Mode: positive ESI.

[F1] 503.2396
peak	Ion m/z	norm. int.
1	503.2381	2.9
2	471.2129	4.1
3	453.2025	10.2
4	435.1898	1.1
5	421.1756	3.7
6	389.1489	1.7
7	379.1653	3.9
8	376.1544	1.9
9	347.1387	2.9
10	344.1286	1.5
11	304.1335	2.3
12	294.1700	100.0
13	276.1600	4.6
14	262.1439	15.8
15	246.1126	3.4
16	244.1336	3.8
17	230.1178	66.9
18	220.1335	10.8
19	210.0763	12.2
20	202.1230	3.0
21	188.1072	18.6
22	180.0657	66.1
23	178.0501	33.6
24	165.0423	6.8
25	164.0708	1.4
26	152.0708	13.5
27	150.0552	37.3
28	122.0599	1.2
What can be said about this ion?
Best ion formula, uncertain: C26H35N2O8+. This ion alone may not settle the call. Elutes at 495 s.
Peak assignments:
- 150.0552 C8H8NO2+
- 152.0708 C8H10NO2+
- 178.0501 C9H8NO3+
- 180.0657 C9H10NO3+
- 188.1072 C12H14NO+
- 210.0763 C10H12NO4+
- 220.1335 C13H18NO2+
- 230.1178 C14H16NO2+
- 262.1439 C15H20NO3+
- 276.1600 C16H22NO3+
- 294.1700 C16H24NO4+
- 453.2025 C25H29N2O6+ (CH6O2 lost)
- 471.2129 C25H31N2O7+ (CH4O lost)
- 503.2381 precursor

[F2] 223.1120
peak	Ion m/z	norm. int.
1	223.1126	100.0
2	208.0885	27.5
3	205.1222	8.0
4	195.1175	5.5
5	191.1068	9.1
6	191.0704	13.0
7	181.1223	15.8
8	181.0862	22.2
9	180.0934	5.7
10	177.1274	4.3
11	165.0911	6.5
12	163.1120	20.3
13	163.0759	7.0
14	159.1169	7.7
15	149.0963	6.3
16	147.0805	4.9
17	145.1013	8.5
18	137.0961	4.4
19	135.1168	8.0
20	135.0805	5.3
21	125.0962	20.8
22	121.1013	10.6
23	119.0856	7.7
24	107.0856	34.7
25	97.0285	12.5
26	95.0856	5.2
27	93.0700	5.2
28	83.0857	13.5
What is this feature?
Ion formula C16H15O+; adduct and structure open. Elutes at 495 s.

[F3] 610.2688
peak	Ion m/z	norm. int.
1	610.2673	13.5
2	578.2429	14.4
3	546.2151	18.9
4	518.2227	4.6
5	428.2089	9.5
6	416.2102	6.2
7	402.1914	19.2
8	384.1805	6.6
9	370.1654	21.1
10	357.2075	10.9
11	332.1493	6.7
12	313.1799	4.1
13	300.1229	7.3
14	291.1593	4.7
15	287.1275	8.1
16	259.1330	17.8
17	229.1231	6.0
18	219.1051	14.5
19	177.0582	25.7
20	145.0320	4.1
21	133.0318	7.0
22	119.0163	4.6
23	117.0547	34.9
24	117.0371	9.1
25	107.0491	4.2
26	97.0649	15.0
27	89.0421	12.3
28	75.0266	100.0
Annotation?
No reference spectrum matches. Ranked ion formulas (unconfirmed): C30H44NO10S+, score 0.63. If C30H44NO10S+: main product ions: 578.2429 C29H40NO9S+, 546.2151 C28H36NO8S+, 518.2227 C27H36NO7S+, 416.2102 C20H34NO6S+, 402.1914 C22H28NO6+, 384.1805 C22H26NO5+, 370.1654 C21H24NO5+, 357.2075 C22H29O4+, 332.1493 C18H22NO5+, 313.1799 C20H25O3+, 300.1229 C17H18NO4+, 291.1593 C17H23O4+, 287.1275 C17H19O4+, 259.1330 C16H19O3+, 229.1231 C15H17O2+, 219.1051 C10H19O3S+, 177.0582 C7H13O3S+, 145.0320 C6H9O2S+, 133.0318 C5H9O2S+, 119.0163 C4H7O2S+, 117.0547 C5H9O3+, 117.0371 C5H9OS+, 107.0491 C7H7O+, 97.0649 C6H9O+, 89.0421 C4H9S+, 75.0266 C3H7S+. Precursor loses CH4O to 578.2429. Elutes at 496 s.

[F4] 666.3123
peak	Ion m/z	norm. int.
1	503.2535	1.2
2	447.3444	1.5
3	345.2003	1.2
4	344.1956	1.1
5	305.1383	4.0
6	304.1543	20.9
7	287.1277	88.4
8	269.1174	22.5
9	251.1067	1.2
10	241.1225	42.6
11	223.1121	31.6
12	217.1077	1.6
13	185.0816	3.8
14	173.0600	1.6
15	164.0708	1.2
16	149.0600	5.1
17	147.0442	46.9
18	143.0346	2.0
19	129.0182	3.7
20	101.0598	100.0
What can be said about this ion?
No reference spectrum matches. Ranked ion formulas (unconfirmed): C33H48NO13+, score 0.71. Top candidate: [M+NH4]+ of C33H44O13. If C33H48NO13+: fragment formulas: 304.1543 C17H22NO4+, 287.1277 C17H19O4+, 269.1174 C17H17O3+, 241.1225 C16H17O2+, 223.1121 C16H15O+, 149.0600 C9H9O2+, 147.0442 C9H7O2+, 101.0598 C5H9O2+. Elutes at 501 s.

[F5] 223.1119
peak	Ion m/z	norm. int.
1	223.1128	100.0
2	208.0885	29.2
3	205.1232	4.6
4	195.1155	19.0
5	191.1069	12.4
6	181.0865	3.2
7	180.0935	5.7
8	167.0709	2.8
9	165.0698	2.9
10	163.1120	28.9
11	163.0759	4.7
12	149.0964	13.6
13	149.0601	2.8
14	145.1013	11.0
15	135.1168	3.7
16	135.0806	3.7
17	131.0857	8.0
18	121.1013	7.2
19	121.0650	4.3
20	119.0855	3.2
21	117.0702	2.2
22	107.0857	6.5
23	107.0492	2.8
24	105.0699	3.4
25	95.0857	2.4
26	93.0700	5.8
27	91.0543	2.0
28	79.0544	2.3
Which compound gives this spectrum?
Ion formula C16H15O+; adduct and structure open. Elutes at 502 s.

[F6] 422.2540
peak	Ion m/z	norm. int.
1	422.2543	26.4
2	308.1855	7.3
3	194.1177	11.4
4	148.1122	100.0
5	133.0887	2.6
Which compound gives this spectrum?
Best ion formula, uncertain: C23H36NO6+. Elutes at 502 s.
Peak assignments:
- 148.1122 C10H14N+
- 194.1177 C11H16NO2+
- 308.1855 C17H26NO4+
- 422.2543 precursor

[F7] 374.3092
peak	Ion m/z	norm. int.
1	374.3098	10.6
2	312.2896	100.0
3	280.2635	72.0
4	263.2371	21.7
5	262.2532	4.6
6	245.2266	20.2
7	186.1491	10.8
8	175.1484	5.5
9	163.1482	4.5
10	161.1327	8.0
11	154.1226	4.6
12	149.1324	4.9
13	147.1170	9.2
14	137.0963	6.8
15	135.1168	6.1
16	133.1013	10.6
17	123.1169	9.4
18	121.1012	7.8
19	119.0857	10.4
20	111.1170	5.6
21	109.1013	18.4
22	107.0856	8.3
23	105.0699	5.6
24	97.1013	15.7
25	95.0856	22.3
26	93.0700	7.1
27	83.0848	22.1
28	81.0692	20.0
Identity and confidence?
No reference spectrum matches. Ranked ion formulas (unconfirmed): C21H44NO2S+, score 0.35. Fragments with one fitting formula: 161.1327 C12H17+, 147.1170 C11H15+, 137.0963 C9H13O+, 135.1168 C10H15+, 133.1013 C10H13+, 123.1169 C9H15+, 121.1012 C9H13+, 119.0857 C9H11+, 111.1170 C8H15+, 109.1013 C8H13+, 107.0856 C8H11+, 105.0699 C8H9+, 97.1013 C7H13+, 95.0856 C7H11+, 93.0700 C7H9+. Elutes at 507 s.

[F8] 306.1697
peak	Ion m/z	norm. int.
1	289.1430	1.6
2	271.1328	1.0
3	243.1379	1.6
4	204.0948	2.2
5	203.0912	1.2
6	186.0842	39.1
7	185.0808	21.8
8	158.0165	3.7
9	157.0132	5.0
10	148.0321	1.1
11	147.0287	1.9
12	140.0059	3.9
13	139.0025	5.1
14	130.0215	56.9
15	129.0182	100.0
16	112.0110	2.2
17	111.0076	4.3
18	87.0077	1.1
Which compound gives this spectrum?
Ion C17H24NO4+, likely [M+NH4]+ of C17H20O4; structure open. This scan alone may not settle the call. Elutes at 511 s.
Peak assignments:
- 111.0076 C5H3O3+
- 129.0182 C5H5O4+
- 185.0808 C9H13O4+

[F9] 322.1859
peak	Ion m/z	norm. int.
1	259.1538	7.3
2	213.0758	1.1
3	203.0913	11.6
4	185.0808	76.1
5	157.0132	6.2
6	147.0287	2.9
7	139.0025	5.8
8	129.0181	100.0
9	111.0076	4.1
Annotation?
[M+NH4]+ of C14H24O7; a weak lead is 1,3-Dibutyl citrate, CCCCOC(=O)CC(O)(CC(=O)OCCCC)C(=O)O or something close to it. Class: Carboxylic acids and derivatives. Elutes at 512 s.
Structure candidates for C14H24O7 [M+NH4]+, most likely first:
- 1,3-Dibutyl citrate, CCCCOC(=O)CC(O)(CC(=O)OCCCC)C(=O)O (0.28)
- 5-butoxy-3-butoxycarbonyl-3-hydroxy-5-oxopentanoic acid, CCCCOC(=O)CC(O)(CC(=O)O)C(=O)OCCCC (0.09)
- not listed (0.63)
Peak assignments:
- 111.0076 C5H3O3+
- 129.0181 C5H5O4+
- 157.0132 C6H5O5+
- 203.0913 C9H15O5+
- 259.1538 C13H23O5+ (CH5NO2 lost)

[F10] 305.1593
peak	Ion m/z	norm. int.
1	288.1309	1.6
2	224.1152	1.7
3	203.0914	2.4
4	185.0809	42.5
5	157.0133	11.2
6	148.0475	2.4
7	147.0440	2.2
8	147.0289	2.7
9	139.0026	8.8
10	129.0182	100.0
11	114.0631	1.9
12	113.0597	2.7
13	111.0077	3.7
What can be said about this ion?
[M+H]+ of C14H24O7; a weak lead is 5-butoxy-3-butoxycarbonyl-3-hydroxy-5-oxopentanoic acid, CCCCOC(=O)CC(O)(CC(=O)O)C(=O)OCCCC or something close to it. Class: Carboxylic acids and derivatives. Elutes at 516 s.
Structure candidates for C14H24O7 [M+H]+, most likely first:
- 5-butoxy-3-butoxycarbonyl-3-hydroxy-5-oxopentanoic acid, CCCCOC(=O)CC(O)(CC(=O)O)C(=O)OCCCC (0.19)
- 1,3-Dibutyl citrate, CCCCOC(=O)CC(O)(CC(=O)OCCCC)C(=O)O (0.19)
- CCCCOC(=O)CC(O)(CC(=O)OCC)C(=O)OCC (0.03)
- not listed (0.59)
Peak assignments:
- 129.0182 C5H5O4+
- 157.0133 C6H5O5+
- 185.0809 C9H13O4+

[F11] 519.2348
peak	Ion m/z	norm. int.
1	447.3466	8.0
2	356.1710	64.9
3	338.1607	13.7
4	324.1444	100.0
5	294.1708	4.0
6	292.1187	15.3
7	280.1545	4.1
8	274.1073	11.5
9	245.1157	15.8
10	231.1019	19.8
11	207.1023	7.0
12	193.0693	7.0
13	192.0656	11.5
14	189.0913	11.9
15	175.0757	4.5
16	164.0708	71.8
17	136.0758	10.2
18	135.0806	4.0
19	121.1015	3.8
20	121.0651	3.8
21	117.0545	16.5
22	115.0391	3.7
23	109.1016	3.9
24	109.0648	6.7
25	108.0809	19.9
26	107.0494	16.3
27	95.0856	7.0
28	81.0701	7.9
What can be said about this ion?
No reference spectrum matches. Ranked ion formulas (unconfirmed): C26H35N2O9+, score 0.19. Fragments with one fitting formula: 136.0758 C8H10NO+, 117.0545 C5H9O3+, 109.0648 C7H9O+, 108.0809 C7H10N+, 107.0494 C7H7O+, 95.0856 C7H11+, 81.0701 C6H9+. Elutes at 521 s.

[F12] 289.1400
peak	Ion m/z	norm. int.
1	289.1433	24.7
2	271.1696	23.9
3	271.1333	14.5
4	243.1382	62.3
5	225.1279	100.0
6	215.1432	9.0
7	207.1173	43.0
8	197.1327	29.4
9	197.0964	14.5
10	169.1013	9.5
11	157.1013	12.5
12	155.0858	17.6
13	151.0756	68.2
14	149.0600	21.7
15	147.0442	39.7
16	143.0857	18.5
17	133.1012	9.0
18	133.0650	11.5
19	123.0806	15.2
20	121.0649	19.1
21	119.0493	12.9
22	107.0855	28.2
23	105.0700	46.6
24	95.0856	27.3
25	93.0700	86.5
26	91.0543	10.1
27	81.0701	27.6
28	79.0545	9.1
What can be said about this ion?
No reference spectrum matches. No confident formula. Fragments with one fitting formula: 151.0756 C9H11O2+, 133.1012 C10H13+, 123.0806 C8H11O+, 121.0649 C8H9O+, 107.0855 C8H11+, 105.0700 C8H9+, 95.0856 C7H11+, 93.0700 C7H9+, 91.0543 C7H7+, 81.0701 C6H9+, 79.0545 C6H7+. Elutes at 523 s.

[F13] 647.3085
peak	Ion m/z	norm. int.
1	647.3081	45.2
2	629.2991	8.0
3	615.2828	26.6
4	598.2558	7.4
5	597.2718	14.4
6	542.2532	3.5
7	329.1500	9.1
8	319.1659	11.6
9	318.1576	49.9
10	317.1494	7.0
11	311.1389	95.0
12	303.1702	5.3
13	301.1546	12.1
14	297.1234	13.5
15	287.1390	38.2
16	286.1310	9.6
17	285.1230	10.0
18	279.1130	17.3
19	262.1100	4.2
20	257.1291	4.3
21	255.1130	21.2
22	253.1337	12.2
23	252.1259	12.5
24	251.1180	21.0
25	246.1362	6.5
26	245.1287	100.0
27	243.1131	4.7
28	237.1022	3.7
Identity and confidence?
Best ion formula, uncertain: C35H43N4O8+. Elutes at 529 s.
Peak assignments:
- 243.1131 C14H15N2O2+
- 245.1287 C14H17N2O2+
- 251.1180 C16H15N2O+
- 252.1259 C16H16N2O+•
- 253.1337 C16H17N2O+
- 255.1130 C15H15N2O2+
- 257.1291 C15H17N2O2+
- 279.1130 C17H15N2O2+
- 285.1230 C16H17N2O3+
- 287.1390 C16H19N2O3+
- 297.1234 C17H17N2O3+
- 301.1546 C17H21N2O3+
- 303.1702 C17H23N2O3+
- 311.1389 C18H19N2O3+
- 317.1494 C17H21N2O4+
- 318.1576 C17H22N2O4+•
- 319.1659 C17H23N2O4+
- 329.1500 C18H21N2O4+
- 597.2718 C34H37N4O6+ (CH6O2 lost)
- 598.2558 C34H36N3O7+ (CH7NO lost)
- 615.2828 C34H39N4O7+ (CH4O lost)
- 629.2991 C35H41N4O7+ (H2O lost)
- 647.3081 precursor

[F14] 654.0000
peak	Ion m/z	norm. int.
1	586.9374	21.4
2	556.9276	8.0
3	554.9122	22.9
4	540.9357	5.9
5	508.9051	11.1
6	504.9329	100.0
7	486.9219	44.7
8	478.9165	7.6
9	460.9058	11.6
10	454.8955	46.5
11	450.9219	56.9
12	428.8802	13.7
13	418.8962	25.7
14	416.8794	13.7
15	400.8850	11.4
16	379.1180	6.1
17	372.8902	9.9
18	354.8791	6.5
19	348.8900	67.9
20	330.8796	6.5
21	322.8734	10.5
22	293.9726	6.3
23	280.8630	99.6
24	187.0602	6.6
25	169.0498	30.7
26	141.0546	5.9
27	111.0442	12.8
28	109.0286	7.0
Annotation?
Likely inorganic or metal-containing ion. Elutes at 534 s.

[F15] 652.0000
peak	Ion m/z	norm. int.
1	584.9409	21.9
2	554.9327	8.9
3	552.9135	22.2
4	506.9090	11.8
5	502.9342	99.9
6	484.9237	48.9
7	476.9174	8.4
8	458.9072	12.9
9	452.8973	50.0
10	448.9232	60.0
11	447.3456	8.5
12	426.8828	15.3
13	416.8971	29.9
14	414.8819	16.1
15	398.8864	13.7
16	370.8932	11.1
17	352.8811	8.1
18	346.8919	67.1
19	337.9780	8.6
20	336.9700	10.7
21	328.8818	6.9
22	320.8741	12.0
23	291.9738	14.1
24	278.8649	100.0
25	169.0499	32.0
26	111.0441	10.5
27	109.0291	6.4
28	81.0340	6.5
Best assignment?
Likely inorganic or metal-containing ion. Elutes at 535 s.

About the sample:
Source given for the study: environmental samples
Instrument: Q Exactive
Setting: coral reef, Moorea
Extract: solid-phase extraction (PPL)
Material: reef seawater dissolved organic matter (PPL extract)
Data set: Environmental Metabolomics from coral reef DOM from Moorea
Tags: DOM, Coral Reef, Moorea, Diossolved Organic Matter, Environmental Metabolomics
